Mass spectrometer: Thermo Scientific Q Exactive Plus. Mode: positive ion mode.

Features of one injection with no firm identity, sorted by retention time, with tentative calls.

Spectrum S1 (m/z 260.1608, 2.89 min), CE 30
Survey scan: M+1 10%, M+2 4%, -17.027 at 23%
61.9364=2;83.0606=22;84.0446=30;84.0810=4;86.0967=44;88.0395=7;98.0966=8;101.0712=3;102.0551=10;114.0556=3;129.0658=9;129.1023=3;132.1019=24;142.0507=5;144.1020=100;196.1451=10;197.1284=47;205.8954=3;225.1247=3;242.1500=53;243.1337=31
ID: [M+H]+ of C11H21N3O4; a weak lead is Gln-Leu, CC(C)CC(NC(=O)C(N)CCC(N)=O)C(=O)O or something close to it.
Possible structures for C11H21N3O4 [M+H]+ (probability): Gln-Leu, CC(C)CC(NC(=O)C(N)CCC(N)=O)C(=O)O, p=32%; Gln-Ile, CCC(C)C(NC(=O)C(N)CCC(N)=O)C(=O)O, p=5%; something else, p=63%
Peak formulas, by exact mass: 243.1337: C11H19N2O4+ (loss of NH3); 242.1500: C11H20N3O3+ (loss of H2O); 197.1284: C10H17N2O2+ (loss of CH5NO2); 196.1451: C10H18N3O+ (loss of CH2O2 + H2O); 144.1020: C7H14NO2+; 142.0507: C6H8NO3+; 132.1019: C6H14NO2+; 129.0658: C5H9N2O2+; 102.0551: C4H8NO2+; 98.0966: C6H12N+; 88.0395: C3H6NO2+; 86.0967: C5H12N+; 84.0810: C5H10N+; 84.0446: C4H6NO+; 83.0606: C4H7N2+

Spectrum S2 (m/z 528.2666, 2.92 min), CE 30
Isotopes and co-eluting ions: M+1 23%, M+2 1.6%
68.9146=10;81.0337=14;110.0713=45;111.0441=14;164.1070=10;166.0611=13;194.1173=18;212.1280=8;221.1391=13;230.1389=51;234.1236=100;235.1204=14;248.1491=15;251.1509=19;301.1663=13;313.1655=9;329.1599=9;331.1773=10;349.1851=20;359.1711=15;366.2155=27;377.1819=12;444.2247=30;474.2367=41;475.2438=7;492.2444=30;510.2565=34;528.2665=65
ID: Likely formula C23H37N5O9 ([M+H]+, ion C23H38N5O9+).
Possible structures for C23H37N5O9 [M+H]+ (probability): CC(C)CC(NCC(=O)C(O)C(O)C(O)CO)C(=O)NC(Cc1cnc[nH]1)C(=O)N1CCCC1C(=O)O (in silico), p=17%; CCC(C)C(NCC(=O)C(O)C(O)C(O)CO)C(=O)NC(Cc1cnc[nH]1)C(=O)N1CCCC1C(=O)O (in silico), p=3%; something else, p=80%
Peak formulas, by exact mass: 528.2665: C23H38N5O9+ precursor; 510.2565: C23H36N5O8+ (loss of H2O); 492.2444: C23H34N5O7+ (loss of 2 H2O); 474.2367: C23H32N5O6+ (loss of 3 H2O); 366.2155: C19H30N2O5+•; 359.1711: C17H27O8+; 349.1851: C16H29O8+; 331.1773: C17H23N4O3+; 329.1599: C16H25O7+; 313.1655: C16H25O6+; 301.1663: C16H21N4O2+; 251.1509: C12H19N4O2+; 248.1491: C11H22NO5+; 235.1204: C13H17NO3+•; 234.1236: C12H16N3O2+; 230.1389: C11H20NO4+; 212.1280: C11H18NO3+; 194.1173: C11H16NO2+; 166.0611: C7H8N3O2+; 164.1070: C10H14NO+; 111.0441: C6H7O2+; 110.0713: C5H8N3+; 81.0337: C5H5O+

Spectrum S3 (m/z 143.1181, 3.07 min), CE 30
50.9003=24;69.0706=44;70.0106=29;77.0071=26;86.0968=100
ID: Tentative composition C7H15N2O+. The spectrum may be mixed.
Peak formulas, by exact mass: 86.0968: C5H12N+ (loss of C2H3NO); 69.0706: C5H9+ (loss of C2H6N2O)

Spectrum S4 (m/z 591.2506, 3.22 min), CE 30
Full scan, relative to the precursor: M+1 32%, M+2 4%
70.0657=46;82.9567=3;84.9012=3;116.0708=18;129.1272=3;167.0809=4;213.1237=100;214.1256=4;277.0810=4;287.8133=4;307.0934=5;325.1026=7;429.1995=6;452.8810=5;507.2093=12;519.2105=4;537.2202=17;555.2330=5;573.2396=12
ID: Precursor loses H2O to 573.2396, 3 H2O to 537.2202. Fragments with one fitting formula: 116.0708 C5H10NO2+, 70.0657 C4H8N+. Possible markers: 70.0657 (proline immonium). Tentative formulas, best first: C33H39N2O6S+ (87% of fragment height). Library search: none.

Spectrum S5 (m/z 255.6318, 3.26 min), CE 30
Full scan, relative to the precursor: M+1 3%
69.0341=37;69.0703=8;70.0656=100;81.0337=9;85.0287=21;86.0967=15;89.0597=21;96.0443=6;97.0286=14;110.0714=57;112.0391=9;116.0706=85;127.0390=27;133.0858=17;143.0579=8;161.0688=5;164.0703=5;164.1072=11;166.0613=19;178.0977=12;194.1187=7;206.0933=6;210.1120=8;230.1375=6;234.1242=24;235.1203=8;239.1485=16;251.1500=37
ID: No confident formula. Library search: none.

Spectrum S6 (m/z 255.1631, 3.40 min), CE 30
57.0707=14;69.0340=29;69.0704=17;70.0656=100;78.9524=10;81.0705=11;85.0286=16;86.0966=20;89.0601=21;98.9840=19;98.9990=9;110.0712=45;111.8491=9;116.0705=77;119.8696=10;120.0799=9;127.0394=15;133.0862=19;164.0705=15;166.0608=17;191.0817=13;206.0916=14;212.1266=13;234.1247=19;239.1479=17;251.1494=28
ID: Tentative composition C10H24NO6+. The selected precursor is its M+1 isotope peak. The spectrum may be mixed.

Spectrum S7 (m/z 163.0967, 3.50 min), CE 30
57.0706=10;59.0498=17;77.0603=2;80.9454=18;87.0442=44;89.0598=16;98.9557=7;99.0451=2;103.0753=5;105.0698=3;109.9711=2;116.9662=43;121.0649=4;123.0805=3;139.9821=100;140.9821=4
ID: Likely formula C7H14O4 ([M+H]+, ion C7H15O4+). Much of the strong signal is not assigned to this ion. The spectrum may be mixed.

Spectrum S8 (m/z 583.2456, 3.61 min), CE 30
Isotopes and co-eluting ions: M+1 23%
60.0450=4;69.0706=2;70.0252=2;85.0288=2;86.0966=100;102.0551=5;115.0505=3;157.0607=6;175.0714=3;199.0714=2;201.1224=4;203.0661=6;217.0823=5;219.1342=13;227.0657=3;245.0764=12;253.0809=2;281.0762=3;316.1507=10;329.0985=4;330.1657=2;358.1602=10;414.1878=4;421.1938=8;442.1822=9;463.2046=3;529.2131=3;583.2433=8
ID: Tentative formulas, best first: C22H39N4O14+ (96% of fragment height). Top candidate: [M+H]+ of C22H38N4O14. Assuming C22H39N4O14+: peaks explained: 442.1822 C19H28N3O9+, 421.1938 C16H29N4O9+, 358.1602 C15H24N3O7+, 329.0985 C13H17N2O8+, 316.1507 C13H22N3O6+, 245.0764 C9H13N2O6+, 219.1342 C9H19N2O4+, 217.0823 C8H13N2O5+, 203.0661 C7H11N2O5+, 157.0607 C6H9N2O3+, 102.0551 C4H8NO2+, 86.0966 C5H12N+. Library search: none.

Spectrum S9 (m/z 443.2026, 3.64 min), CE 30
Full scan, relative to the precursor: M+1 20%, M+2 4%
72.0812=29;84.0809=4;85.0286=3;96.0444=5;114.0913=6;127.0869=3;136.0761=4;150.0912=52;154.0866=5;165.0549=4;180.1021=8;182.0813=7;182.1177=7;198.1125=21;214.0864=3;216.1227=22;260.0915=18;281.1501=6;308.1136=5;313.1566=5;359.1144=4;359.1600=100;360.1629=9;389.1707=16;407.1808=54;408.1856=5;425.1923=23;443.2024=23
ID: Likely formula C20H30N2O9 ([M+H]+, ion C20H31N2O9+). Class: Carboxylic acids and derivatives.
Possible structures for C20H30N2O9 [M+H]+ (probability): CC(C)C(NCC1(O)OCC(O)C(O)C1O)C(=O)NC(Cc1ccc(O)cc1)C(=O)O, p=10%; CC(C)C(NCC(=O)C(O)C(O)C(O)CO)C(=O)NC(Cc1ccc(O)cc1)C(=O)O (in silico), p=6%; something else, p=84%
Peak formulas, by exact mass: 443.2024: C20H31N2O9+ precursor; 425.1923: C20H29N2O8+ (loss of H2O); 407.1808: C20H27N2O7+ (loss of 2 H2O); 389.1707: C20H25N2O6+ (loss of 3 H2O); 359.1600: C19H23N2O5+ (loss of CH8O4); 308.1136: C15H18NO6+; 281.1501: C14H21N2O4+; 216.1227: C10H18NO4+; 198.1125: C10H16NO3+; 182.1177: C10H16NO2+; 182.0813: C9H12NO3+; 180.1021: C10H14NO2+; 154.0866: C8H12NO2+; 150.0912: C9H12NO+; 114.0913: C6H12NO+; 96.0444: C5H6NO+; 84.0809: C5H10N+; 72.0812: C4H10N+

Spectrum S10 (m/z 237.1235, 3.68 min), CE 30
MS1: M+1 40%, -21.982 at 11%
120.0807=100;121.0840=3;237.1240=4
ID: Fragments with one fitting formula: 120.0807 C8H10N+. Possible markers: 120.0807 (phenylalanine immonium). No confident formula. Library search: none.

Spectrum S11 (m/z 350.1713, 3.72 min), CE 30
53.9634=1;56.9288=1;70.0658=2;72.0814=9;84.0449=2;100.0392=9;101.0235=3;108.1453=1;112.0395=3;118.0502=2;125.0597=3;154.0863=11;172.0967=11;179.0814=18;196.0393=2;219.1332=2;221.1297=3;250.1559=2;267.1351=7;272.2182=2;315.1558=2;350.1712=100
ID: Precursor loses C5H7NO3 to 221.1297. Fragments with one fitting formula: 172.0967 C8H14NO3+, 154.0863 C8H12NO2+, 125.0597 C7H9O2+, 118.0502 C4H8NO3+, 112.0395 C5H6NO2+, 101.0235 C4H5O3+, 100.0392 C4H6NO2+, 84.0449 C4H6NO+, 72.0814 C4H10N+, 70.0658 C4H8N+. No confident formula. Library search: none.

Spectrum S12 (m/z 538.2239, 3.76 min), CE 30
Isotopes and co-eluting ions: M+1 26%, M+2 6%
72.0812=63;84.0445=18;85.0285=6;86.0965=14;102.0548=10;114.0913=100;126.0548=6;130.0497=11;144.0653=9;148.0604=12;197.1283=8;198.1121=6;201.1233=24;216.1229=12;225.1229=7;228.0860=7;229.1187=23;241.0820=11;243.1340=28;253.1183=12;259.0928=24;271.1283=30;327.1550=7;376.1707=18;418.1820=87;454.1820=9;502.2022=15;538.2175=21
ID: Tentative composition C21H36N3O13+.
Peak formulas, by exact mass: 502.2022: C21H32N3O11+ (loss of 2 H2O); 454.1820: C20H28N3O9+ (loss of CH8O4); 418.1820: C17H28N3O9+; 376.1707: C15H26N3O8+; 327.1550: C15H23N2O6+; 271.1283: C12H19N2O5+; 259.0928: C10H15N2O6+; 253.1183: C12H17N2O4+; 243.1340: C11H19N2O4+; 241.0820: C10H13N2O5+; 229.1187: C10H17N2O4+; 228.0860: C10H14NO5+; 225.1229: C11H17N2O3+; 216.1229: C10H18NO4+; 201.1233: C9H17N2O3+; 198.1121: C10H16NO3+; 197.1283: C10H17N2O2+; 148.0604: C5H10NO4+; 144.0653: C6H10NO3+; 130.0497: C5H8NO3+; 126.0548: C6H8NO2+; 114.0913: C6H12NO+; 102.0548: C4H8NO2+; 86.0965: C5H12N+; 85.0285: C4H5O2+; 84.0445: C4H6NO+; 72.0812: C4H10N+

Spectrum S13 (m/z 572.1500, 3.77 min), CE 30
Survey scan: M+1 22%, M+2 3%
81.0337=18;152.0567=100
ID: [M+H]+ of C20H26N7O11P; a weak lead is Cc1cn(C2CC(O)C(COP(=O)(O)OC3CC(n4cnc5c(=O)[nH]c(N)nc54)OC3CO)O2)c(=O)[nH]c1=O or something close to it.
Possible structures for C20H26N7O11P [M+H]+ (probability): Cc1cn(C2CC(OP(=O)(O)OCC3OC(n4cnc5c(=O)[nH]c(N)nc54)CC3O)C(CO)O2)c(=O)[nH]c1=O, p=14%; Cc1cn(C2CC(O)C(COP(=O)(O)OC3CC(n4cnc5c(=O)[nH]c(N)nc54)OC3CO)O2)c(=O)[nH]c1=O, p=12%; something else, p=74%
Peak formulas, by exact mass: 152.0567: C5H6N5O+; 81.0337: C5H5O+

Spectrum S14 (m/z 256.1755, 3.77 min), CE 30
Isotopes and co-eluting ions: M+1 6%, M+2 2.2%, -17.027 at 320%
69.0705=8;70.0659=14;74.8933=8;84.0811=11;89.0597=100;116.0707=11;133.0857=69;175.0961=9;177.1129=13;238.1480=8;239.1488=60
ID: Likely pentaethylene glycol, OCCOCCOCCOCCOCCO (C10H22O6, [M+NH4]+).
Possible structures for C10H22O6 [M+NH4]+ (probability): pentaethylene glycol, OCCOCCOCCOCCOCCO, p=89%; something else, p=11%
Peak formulas, by exact mass: 239.1488: C10H23O6+ (loss of NH3); 177.1129: C8H17O4+ (loss of C2H9NO2); 175.0961: C8H15O4+ (loss of C2H11NO2); 89.0597: C4H9O2+; 69.0705: C5H9+

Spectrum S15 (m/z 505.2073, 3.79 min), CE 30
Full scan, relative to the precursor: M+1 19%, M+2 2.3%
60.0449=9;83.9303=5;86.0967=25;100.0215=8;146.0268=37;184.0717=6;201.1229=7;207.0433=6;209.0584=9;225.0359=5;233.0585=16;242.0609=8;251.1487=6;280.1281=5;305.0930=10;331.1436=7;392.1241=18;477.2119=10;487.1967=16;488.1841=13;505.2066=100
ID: Precursor loses H2O to 487.1967, CO to 477.2119. Fragments with one fitting formula: 86.0967 C5H12N+, 60.0449 C2H6NO+. Tentative formulas, best first: C25H31F2N4O3S+ (91% of fragment height). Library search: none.
